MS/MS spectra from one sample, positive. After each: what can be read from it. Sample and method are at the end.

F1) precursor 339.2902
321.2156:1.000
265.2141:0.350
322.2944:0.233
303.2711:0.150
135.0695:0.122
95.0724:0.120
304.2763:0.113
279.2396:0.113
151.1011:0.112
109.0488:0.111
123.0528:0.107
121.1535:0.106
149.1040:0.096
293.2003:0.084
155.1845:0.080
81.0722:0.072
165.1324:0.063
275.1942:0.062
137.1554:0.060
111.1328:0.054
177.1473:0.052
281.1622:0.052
The ion is C21H39O3+. A better scan would help confirm this. Much of the strong signal is not assigned to this ion. RT 896 s.

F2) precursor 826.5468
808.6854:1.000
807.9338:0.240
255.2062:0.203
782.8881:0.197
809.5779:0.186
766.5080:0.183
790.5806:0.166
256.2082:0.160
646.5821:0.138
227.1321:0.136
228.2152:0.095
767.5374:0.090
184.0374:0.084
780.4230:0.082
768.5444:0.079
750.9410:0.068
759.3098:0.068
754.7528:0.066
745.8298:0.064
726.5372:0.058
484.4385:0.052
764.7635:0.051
Tentative composition C41H81NO13P+. This ion alone may not settle the call. RT 900 s.

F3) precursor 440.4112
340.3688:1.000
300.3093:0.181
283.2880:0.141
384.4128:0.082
The ion is C27H54NO3+. A better scan would help confirm this. RT 948 s.

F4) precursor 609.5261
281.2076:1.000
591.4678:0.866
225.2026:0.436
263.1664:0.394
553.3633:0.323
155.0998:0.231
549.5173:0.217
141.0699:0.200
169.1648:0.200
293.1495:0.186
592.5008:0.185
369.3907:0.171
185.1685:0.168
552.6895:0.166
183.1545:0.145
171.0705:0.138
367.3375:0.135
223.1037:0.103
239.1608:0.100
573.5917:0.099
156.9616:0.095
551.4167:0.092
Mass differences fit NH3 to 592.5008. Fragments with one fitting formula: 141.0699 C11H9+. Formula: undetermined. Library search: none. RT 954 s.

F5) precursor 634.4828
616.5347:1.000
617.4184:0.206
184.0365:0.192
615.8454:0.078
Tentative composition C34H69NO7P+. Much of the strong signal is not assigned to this ion. RT 971 s.

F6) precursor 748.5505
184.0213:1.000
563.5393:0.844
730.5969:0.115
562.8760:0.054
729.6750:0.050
Tentative composition C40H79NO9P+. RT 985 s.

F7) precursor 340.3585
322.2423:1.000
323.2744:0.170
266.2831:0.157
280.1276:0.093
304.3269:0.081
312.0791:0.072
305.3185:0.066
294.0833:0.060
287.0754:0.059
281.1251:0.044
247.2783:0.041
Tentative composition C22H46NO+. This ion alone may not settle the call. Much of the strong signal is not assigned to this ion. RT 989 s.

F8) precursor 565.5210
565.5218:1.000 = C36H69O4+ precursor
95.0859:0.395 = C7H11+
109.1017:0.336 = C8H13+
123.1174:0.171 = C9H15+
97.1016:0.158 = C7H13+
137.1331:0.092 = C10H17+
111.1173:0.089 = C8H15+
239.2381:0.074 = C16H31O+
207.2115:0.062 = C15H27+
151.1488:0.051 = C11H19+
235.2432:0.043 = C17H31+
267.2696:0.042 = C18H35O+
125.1330:0.039 = C9H17+
225.2223:0.029 = C15H29O+
165.1644:0.026 = C12H21+
253.2539:0.025 = C17H33O+
341.3048:0.017
179.1798:0.016 = C13H23+
Tentative composition C36H69O4+. RT 1044 s.

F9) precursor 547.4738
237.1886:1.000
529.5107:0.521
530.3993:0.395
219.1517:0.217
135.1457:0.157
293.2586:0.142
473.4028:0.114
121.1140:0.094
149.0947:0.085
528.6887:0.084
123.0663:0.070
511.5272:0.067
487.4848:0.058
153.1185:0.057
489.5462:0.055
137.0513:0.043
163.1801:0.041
The ion is C35H63O4+. A better scan would help confirm this. Much of the strong signal is not assigned to this ion. RT 1049 s.

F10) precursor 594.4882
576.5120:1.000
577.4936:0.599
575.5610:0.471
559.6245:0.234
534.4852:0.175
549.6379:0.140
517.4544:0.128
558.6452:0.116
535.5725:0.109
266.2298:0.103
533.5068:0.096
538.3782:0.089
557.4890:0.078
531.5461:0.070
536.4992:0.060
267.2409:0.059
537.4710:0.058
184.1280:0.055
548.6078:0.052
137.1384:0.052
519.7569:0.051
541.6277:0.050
The ion is C32H69NO6P+. A better scan would help confirm this. Much of the strong signal is not assigned to this ion. RT 1058 s.

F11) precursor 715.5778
574.5206:1.000 = C37H68NO3+ (loss of C3H12NO3P)
184.0324:0.871
573.6908:0.171
697.6377:0.138
696.8104:0.041
Tentative composition C40H80N2O6P+. (p = 0.60). RT 1076 s.

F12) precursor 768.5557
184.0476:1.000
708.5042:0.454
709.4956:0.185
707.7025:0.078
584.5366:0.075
Tentative composition C43H79NO8P+. Much of the strong signal is not assigned to this ion. RT 1082 s.

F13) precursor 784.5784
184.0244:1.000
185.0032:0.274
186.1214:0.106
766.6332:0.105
Tentative composition C44H81NO8P+. What was isolated is the M+2 isotope of that ion. (p = 0.61). RT 1086 s.

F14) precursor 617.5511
341.3065:1.000 = C21H41O3+
617.5518:0.783 = C40H73O4+ precursor
95.0859:0.567 = C7H11+
109.1016:0.402 = C8H13+
97.1015:0.240 = C7H13+
123.1173:0.226 = C9H15+
161.1331:0.139 = C12H17+
121.1018:0.133 = C9H13+
111.1172:0.129 = C8H15+
395.3180:0.123 = C24H43O4+
97.0651:0.121 = C6H9O+
137.1331:0.118 = C10H17+
259.2433:0.114 = C19H31+
267.2697:0.099 = C18H35O+
107.0860:0.088 = C8H11+
327.2902:0.080 = C20H39O3+
93.0702:0.074 = C7H9+
133.1016:0.072 = C10H13+
135.1176:0.072 = C10H15+
147.1176:0.067 = C11H15+
175.1489:0.062 = C13H19+
177.1644:0.052 = C13H21+
Tentative composition C40H73O4+. RT 1129 s.

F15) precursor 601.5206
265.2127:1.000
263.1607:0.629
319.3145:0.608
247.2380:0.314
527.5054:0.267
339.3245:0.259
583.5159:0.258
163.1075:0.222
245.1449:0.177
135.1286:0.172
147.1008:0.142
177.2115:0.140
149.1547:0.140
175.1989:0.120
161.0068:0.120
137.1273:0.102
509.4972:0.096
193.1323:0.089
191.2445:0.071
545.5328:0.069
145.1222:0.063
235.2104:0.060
Tentative composition C39H69O4+. A better scan would help confirm this. Much of the strong signal is not assigned to this ion. RT 1201 s.

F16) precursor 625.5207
341.3067:1.000 = C21H41O3+
625.5192:0.545 = C41H69O4+ precursor
95.0859:0.484 = C7H11+
109.1016:0.302 = C8H13+
91.0545:0.299 = C7H7+
119.0861:0.270 = C9H11+
131.0862:0.268 = C10H11+
93.0702:0.265 = C7H9+
145.1020:0.207 = C11H13+
105.0703:0.204 = C8H9+
117.0703:0.188 = C9H9+
97.1015:0.161 = C7H13+
201.1649:0.158 = C15H21+
133.1019:0.157 = C10H13+
107.0860:0.148 = C8H11+
121.1016:0.139 = C9H13+
159.1174:0.138 = C12H15+
123.1174:0.137 = C9H15+
395.3176:0.120 = C24H43O4+
267.2703:0.089 = C18H35O+
161.1328:0.085 = C12H17+
135.1173:0.084 = C10H15+
Tentative composition C41H69O4+. RT 1218 s.

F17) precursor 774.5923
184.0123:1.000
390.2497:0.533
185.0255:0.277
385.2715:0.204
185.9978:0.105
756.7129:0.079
Tentative composition C43H83NO8P+. What was isolated is the M+2 isotope of that ion. RT 1224 s.

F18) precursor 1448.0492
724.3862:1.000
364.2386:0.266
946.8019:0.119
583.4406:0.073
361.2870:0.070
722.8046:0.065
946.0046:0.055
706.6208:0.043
Tentative composition C82H149N2O14P2+. This ion alone may not settle the call. Much of the strong signal is not assigned to this ion. RT 1234 s.

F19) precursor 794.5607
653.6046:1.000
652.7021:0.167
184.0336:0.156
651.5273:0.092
Tentative composition C45H79NO8P+. What was isolated is the M+2 isotope of that ion. RT 1260 s.

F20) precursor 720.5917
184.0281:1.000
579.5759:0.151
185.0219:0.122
Tentative composition C40H83NO7P+. This ion alone may not settle the call. RT 1290 s.

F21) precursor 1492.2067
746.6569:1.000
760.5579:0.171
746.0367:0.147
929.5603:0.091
Tentative composition C84H169N2O14P2+. This ion alone may not settle the call. Much of the strong signal is not assigned to this ion. RT 1316 s.

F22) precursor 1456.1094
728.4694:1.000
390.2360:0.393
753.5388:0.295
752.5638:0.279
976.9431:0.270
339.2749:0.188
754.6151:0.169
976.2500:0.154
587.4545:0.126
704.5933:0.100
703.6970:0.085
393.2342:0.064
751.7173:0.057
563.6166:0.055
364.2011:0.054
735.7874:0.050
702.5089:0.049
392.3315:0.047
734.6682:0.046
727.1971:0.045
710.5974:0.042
Tentative composition C82H157N2O14P2+. This ion alone may not settle the call. Much of the strong signal is not assigned to this ion. RT 1330 s.

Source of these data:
Organism: Homo sapiens
Mass spectrometer: LTQ Orbitrap Velos
Study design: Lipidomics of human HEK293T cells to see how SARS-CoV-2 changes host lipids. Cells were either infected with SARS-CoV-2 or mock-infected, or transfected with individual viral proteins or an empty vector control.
Strain: HEK293T-ACE2
Treatment: mock infection
Material: cells
Time: 24 h
Study: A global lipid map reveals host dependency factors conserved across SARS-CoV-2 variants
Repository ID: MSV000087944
